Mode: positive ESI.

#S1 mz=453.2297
110.070 / 44.0% C5H8N3+; 120.080 / 35.6% C8H10N+; 127.084 / 8.1%; 129.102 / 26.5% C6H13N2O+; 136.074 / 100.0%; 137.076 / 17.0%; 147.114 / 16.7%; 154.052 / 8.0%; 157.096 / 8.2% C7H13N2O2+; 169.095 / 11.1% C8H13N2O2+; 169.135 / 8.3%; 173.128 / 71.6% C8H17N2O2+; 173.151 / 9.9%; 178.062 / 15.4% C10H10O3+•; 180.077 / 9.2%; 181.113 / 9.4%; 183.110 / 11.4%; 184.073 / 8.8%; 187.105 / 12.0%; 193.097 / 11.0% C10H13N2O2+; 198.083 / 8.1%; 199.065 / 8.4%; 201.121 / 8.9% C9H17N2O3+; 203.107 / 9.3%; 208.104 / 9.5%; 209.104 / 20.5% C11H15NO3+•; 215.149 / 13.1% C9H19N4O2+; 225.100 / 14.8% C14H13N2O+; 229.124 / 9.0%; 229.154 / 18.4% C11H21N2O3+; 233.139 / 8.4% C12H17N4O+; 240.134 / 9.6%; 253.116 / 12.7% C12H17N2O4+; 316.123 / 12.8% C13H20N2O7+•; 349.186 / 8.3% C17H25N4O4+ (C4H8O3 lost); 447.231 / 8.4%
ID: Likely formula C21H32N4O7 ([M+H]+, ion C21H33N4O7+). A better scan would help confirm this. (p = 0.74). RT = 3.0 min.
Structure candidates for C21H32N4O7 [M+H]+, most likely first: CC(C)CC(NC(=O)C(N)CO)C(=O)NC(Cc1ccc(O)cc1)C(=O)NC(C)C(=O)O, p=0.12; CCC(C)C(NC(=O)C(N)CO)C(=O)NC(Cc1ccc(O)cc1)C(=O)NC(C)C(=O)O (in silico), p=0.03; something else, p=0.85

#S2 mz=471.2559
70.065 / 13.4% C4H8N+; 110.069 / 27.5%; 113.073 / 20.8%; 120.080 / 26.8% C8H10N+; 124.088 / 11.9%; 129.067 / 10.1%; 129.100 / 13.2%; 130.050 / 10.3% C5H8NO3+; 133.079 / 10.5%; 136.071 / 19.2% C3H10N3O3+; 155.080 / 15.1% C7H11N2O2+; 156.075 / 13.9% C6H10N3O2+; 157.058 / 15.7%; 157.094 / 17.8%; 169.132 / 18.5% C9H17N2O+; 173.130 / 13.2%; 182.129 / 10.9%; 185.092 / 14.6% C8H13N2O3+; 186.087 / 46.0%; 199.066 / 10.4%; 203.104 / 11.5% C13H15O2+; 203.130 / 10.5% C13H17NO+•; 211.103 / 11.2% C5H15N4O5+; 215.139 / 100.0% C10H19N2O3+; 216.141 / 14.9%; 217.081 / 12.8%; 223.162 / 10.6%; 229.151 / 15.1%; 243.114 / 10.9%; 243.128 / 12.5% C6H19N4O6+; 252.107 / 13.9%; 259.091 / 11.1%; 283.133 / 11.1% C7H19N6O6+ (C13H16O lost); 285.155 / 11.7%; 338.216 / 10.3%; 345.846 / 10.5%
ID: Likely formula C20H34N6O7 ([M+H]+, ion C20H35N6O7+). Likely class: Polypeptides. A better scan would help confirm this. (p = 0.72). RT = 2.9 min

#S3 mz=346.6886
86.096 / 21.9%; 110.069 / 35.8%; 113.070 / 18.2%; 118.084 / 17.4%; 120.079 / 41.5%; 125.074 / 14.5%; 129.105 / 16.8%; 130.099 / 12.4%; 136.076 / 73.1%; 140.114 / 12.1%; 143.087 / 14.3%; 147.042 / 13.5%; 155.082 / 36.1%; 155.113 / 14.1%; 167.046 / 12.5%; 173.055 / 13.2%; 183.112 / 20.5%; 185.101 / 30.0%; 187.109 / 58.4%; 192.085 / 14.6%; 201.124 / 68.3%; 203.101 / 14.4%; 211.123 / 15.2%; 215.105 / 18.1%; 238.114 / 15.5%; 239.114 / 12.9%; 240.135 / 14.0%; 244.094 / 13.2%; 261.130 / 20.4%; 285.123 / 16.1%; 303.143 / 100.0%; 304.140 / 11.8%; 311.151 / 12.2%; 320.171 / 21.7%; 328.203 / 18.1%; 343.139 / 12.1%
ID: By mass alone: 113.070 C5H9N2O+, 86.096 C5H12N+. RT = 3.0 min

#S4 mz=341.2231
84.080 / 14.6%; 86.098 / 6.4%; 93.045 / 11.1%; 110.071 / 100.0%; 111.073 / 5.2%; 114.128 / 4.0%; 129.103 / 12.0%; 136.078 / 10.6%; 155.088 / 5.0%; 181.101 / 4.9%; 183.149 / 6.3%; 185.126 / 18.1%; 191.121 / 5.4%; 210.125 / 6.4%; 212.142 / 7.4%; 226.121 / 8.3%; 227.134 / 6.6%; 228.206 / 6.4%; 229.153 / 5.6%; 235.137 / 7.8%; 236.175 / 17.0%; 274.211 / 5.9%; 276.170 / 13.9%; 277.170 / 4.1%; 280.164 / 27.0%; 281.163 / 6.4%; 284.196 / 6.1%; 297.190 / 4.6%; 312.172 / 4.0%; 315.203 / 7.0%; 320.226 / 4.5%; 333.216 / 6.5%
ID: Tentative formulas, best first: C21H29N2O2+, score 0.11. By mass alone: 84.080 C5H10N+. RT = 2.8 min

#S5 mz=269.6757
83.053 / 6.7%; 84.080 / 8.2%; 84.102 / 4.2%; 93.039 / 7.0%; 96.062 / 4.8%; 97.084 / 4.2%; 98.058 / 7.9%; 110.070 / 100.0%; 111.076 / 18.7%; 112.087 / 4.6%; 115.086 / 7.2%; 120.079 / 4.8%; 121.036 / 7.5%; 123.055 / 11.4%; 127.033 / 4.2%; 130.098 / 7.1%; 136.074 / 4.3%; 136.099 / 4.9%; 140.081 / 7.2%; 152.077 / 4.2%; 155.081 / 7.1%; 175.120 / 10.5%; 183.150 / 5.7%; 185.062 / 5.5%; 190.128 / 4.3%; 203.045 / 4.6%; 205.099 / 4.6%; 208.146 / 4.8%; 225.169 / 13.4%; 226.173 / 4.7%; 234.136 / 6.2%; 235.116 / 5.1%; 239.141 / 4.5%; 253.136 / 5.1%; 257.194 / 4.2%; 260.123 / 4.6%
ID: Unknown. RT = 3.0 min

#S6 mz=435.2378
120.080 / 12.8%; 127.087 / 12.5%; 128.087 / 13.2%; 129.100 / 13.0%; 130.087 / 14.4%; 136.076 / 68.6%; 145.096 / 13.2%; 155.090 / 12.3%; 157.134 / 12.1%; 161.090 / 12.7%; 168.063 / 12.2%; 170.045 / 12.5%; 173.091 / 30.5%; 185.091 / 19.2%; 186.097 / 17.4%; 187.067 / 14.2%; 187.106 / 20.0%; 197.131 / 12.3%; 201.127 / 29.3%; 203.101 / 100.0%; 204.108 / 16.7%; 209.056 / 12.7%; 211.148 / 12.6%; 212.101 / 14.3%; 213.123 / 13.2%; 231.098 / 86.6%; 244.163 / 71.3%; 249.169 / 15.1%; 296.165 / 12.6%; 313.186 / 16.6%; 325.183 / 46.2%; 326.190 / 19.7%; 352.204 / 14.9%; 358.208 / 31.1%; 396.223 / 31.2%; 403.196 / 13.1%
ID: By mass alone: 173.091 C7H13N2O3+, 145.096 C6H13N2O2+, 136.076 C8H10NO+, 120.080 C8H10N+. RT = 2.9 min

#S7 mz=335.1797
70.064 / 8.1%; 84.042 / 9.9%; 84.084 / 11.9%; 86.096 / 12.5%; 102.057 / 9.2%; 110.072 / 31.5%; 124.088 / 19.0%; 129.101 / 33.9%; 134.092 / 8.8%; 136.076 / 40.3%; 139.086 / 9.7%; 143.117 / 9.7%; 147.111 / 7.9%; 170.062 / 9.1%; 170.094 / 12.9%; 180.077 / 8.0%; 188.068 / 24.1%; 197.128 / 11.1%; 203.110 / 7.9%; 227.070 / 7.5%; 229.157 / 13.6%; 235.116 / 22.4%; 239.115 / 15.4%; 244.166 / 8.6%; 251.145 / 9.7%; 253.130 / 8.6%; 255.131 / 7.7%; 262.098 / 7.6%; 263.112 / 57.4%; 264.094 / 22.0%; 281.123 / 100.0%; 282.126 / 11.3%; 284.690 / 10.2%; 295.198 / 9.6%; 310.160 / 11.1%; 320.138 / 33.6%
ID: By mass alone: 147.111 C6H15N2O2+, 86.096 C5H12N+, 70.064 C4H8N+. RT = 2.9 min

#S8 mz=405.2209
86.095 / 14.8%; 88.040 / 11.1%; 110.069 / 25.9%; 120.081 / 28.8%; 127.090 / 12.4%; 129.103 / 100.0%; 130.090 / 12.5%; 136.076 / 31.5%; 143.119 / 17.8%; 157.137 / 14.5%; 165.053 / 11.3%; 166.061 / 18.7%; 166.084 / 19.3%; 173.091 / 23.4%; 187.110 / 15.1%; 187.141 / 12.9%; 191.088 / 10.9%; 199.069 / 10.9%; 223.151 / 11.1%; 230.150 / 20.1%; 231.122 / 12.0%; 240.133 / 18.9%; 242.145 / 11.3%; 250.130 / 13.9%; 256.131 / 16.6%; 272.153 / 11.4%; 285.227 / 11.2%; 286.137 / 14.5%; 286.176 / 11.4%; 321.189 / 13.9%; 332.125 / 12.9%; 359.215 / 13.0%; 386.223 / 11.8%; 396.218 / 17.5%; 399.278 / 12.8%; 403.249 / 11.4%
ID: Neutral losses: CH2O2 to 359.215. By mass alone: 173.091 C7H13N2O3+, 136.076 C8H10NO+, 120.081 C8H10N+, 88.040 C3H6NO2+, 86.095 C5H12N+. RT = 3.0 min

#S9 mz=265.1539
83.993 / 4.4%; 84.044 / 7.3% C4H6NO+ (C10H15NO2 lost); 84.080 / 4.2% C5H10N+ (C9H11NO3 lost); 91.051 / 7.3% C2H7N2O2+ (C12H14O lost); 93.073 / 4.8%; 94.071 / 6.7%; 95.046 / 4.3%; 103.055 / 58.2% C8H7+ (C6H14N2O3 lost); 104.054 / 11.4%; 110.071 / 15.4%; 112.077 / 4.3%; 118.083 / 5.8%; 119.046 / 5.4%; 120.080 / 100.0% C8H10N+ (C6H11NO3 lost); 121.084 / 10.3%; 122.073 / 4.9%; 129.101 / 5.8% C6H13N2O+ (C8H8O2 lost); 132.078 / 4.5%; 136.084 / 5.0%; 140.997 / 4.3%; 141.139 / 4.5% C8H17N2+ (C6H4O3 lost); 144.074 / 5.1%; 167.078 / 5.6%; 168.061 / 4.3%; 189.018 / 4.2%; 194.025 / 5.8%; 237.017 / 6.1%; 246.004 / 6.4%; 248.099 / 4.8%; 254.024 / 4.8%
ID: Tentatively Phenylalanylvaline, CC(C)C(NC(=O)C(N)Cc1ccccc1)C(=O)O or a related isomer (C14H20N2O3, [M+H]+). Likely class: Carboxylic acids and derivatives. (p = 0.61). RT = 3.0 min.
Structure candidates for C14H20N2O3 [M+H]+, most likely first: Phenylalanylvaline, CC(C)C(NC(=O)C(N)Cc1ccccc1)C(=O)O, p=0.61; something else, p=0.39

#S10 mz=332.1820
84.044 / 15.1% C4H6NO+; 86.094 / 20.2%; 102.057 / 23.0%; 110.071 / 42.6% C5H8N3+; 113.070 / 21.8% C5H9N2O+; 124.087 / 22.4% C6H10N3+; 129.102 / 64.6% C6H13N2O+; 130.101 / 29.2%; 132.071 / 11.8%; 136.079 / 31.5%; 147.111 / 12.5% C6H15N2O2+ (C8H11NO4 lost); 149.062 / 31.3%; 155.114 / 15.1%; 157.107 / 15.2%; 172.115 / 11.6%; 173.125 / 17.7%; 181.093 / 11.9%; 186.132 / 12.6%; 187.105 / 18.3%; 188.071 / 12.6%; 190.094 / 11.9%; 197.128 / 15.0% C10H17N2O2+ (C4H9NO4 lost); 209.124 / 12.1%; 218.087 / 13.1%; 229.151 / 23.2%; 235.121 / 12.3% C13H17NO3+•; 237.135 / 13.3% C13H19NO3+•; 239.111 / 24.4%; 240.131 / 13.7%; 251.112 / 13.3% C13H17NO4+•; 263.115 / 27.8% C14H17NO4+•; 268.140 / 19.4% C13H20N2O4+•; 271.178 / 15.3%; 274.169 / 11.3%; 281.125 / 100.0% C14H19NO5+•; 292.141 / 12.6%
ID: Ion formula probably C14H26N3O6+. This spectrum alone may not be enough to confirm it. (p = 0.65). RT = 2.9 min

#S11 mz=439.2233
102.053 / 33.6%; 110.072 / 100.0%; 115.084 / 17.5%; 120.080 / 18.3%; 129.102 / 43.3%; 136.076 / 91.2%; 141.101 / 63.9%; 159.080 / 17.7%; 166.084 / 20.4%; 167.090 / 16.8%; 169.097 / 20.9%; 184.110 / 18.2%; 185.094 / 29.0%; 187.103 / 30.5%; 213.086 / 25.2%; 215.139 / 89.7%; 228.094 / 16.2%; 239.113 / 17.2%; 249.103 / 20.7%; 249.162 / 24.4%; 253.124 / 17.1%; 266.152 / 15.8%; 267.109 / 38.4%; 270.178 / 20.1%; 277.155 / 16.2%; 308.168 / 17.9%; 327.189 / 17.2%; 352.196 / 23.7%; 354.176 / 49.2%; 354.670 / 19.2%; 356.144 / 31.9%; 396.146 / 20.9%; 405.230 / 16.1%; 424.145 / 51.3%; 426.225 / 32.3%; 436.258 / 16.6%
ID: By mass alone: 136.076 C8H10NO+, 120.080 C8H10N+, 102.053 C4H8NO2+. RT = 2.9 min

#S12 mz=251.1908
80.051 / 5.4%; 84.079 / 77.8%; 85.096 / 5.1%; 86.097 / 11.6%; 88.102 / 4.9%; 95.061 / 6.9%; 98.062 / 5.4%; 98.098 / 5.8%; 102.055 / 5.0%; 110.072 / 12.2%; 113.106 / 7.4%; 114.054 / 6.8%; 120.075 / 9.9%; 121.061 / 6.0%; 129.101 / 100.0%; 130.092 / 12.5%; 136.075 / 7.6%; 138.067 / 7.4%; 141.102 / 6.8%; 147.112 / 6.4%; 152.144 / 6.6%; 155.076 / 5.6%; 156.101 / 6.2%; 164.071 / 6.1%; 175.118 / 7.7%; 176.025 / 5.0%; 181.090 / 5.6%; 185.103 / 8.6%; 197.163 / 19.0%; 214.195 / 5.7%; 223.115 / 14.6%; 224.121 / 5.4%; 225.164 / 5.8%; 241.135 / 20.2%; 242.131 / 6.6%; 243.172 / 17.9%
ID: By mass alone: 86.097 C5H12N+. RT = 2.9 min

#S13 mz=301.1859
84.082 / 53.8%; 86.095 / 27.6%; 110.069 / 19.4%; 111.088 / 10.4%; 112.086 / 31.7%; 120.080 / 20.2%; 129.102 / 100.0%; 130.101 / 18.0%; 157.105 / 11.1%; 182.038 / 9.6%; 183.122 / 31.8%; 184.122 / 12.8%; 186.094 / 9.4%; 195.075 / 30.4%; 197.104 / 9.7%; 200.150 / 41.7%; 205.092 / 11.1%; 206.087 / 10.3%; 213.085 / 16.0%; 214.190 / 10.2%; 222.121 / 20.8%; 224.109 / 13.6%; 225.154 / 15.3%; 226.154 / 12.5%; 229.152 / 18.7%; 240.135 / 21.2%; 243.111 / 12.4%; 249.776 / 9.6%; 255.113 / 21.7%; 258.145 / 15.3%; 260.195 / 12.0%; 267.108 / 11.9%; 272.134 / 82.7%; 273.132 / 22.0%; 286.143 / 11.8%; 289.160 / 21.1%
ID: Neutral losses: C2H5NO2 to 226.154. By mass alone: 120.080 C8H10N+, 112.086 C5H10N3+, 86.095 C5H12N+. RT = 2.8 min

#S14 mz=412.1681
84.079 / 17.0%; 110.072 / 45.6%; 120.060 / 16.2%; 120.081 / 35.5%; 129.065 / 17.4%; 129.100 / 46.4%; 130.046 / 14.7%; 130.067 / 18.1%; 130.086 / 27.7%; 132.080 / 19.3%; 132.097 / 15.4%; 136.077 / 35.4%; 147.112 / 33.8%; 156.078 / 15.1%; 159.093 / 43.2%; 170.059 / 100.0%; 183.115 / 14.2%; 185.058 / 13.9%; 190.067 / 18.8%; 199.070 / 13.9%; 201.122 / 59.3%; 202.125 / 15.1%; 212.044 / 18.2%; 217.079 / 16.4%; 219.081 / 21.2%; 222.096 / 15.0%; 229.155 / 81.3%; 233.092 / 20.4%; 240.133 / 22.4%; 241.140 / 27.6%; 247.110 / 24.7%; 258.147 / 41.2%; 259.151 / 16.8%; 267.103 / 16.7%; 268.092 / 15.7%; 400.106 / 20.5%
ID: Tentative formulas, best first: C22H26N3O3S+, score 0.66. If right, neutral C22H25N3O3S, [M+H]+. Assuming C22H26N3O3S+: main product ions: 267.103 C14H19O3S+, 258.147 C16H20NO2+, 240.133 C11H18N3O3+, 233.092 C9H17N2O3S+, 217.079 C12H13N2S+, 212.044 C11H6N3O2+, 201.122 C9H17N2O3+, 190.067 C11H12NS+, 185.058 C12H9O2+, 183.115 C14H15+, 159.093 C7H15N2S+, 147.112 C6H15N2O2+, 132.080 C9H10N+, 130.086 C6H12NO2+, 130.067 C6H12NS+, 129.065 C5H9N2O2+, 120.081 C8H10N+. RT = 3.0 min

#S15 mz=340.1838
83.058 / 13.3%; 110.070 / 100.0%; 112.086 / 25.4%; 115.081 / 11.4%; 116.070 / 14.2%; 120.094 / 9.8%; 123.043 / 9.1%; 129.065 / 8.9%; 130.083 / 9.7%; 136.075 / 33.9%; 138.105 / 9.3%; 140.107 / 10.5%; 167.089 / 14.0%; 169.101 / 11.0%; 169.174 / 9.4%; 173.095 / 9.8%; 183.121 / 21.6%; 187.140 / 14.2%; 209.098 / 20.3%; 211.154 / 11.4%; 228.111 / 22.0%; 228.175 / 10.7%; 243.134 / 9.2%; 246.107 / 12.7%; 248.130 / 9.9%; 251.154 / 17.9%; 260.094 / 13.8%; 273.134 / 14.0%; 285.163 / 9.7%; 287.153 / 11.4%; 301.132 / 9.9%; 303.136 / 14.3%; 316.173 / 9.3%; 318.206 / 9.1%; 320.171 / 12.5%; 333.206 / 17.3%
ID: By mass alone: 169.101 C13H13+, 140.107 C8H14NO+, 116.070 C5H10NO2+, 112.086 C5H10N3+. RT = 2.7 min

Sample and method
Species: Homo sapiens
Acquired on: maXis
Study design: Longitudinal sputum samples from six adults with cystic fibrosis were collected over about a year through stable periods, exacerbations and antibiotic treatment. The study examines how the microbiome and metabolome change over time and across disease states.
Sample metadata: method: Bruker maXis Impact II, C18 reversed-phase LC-MS/MS; extract: ethyl acetate and methanol; material: sputum; clinical group: cystic fibrosis
Data set: Longitudinal CF Sputum Samples
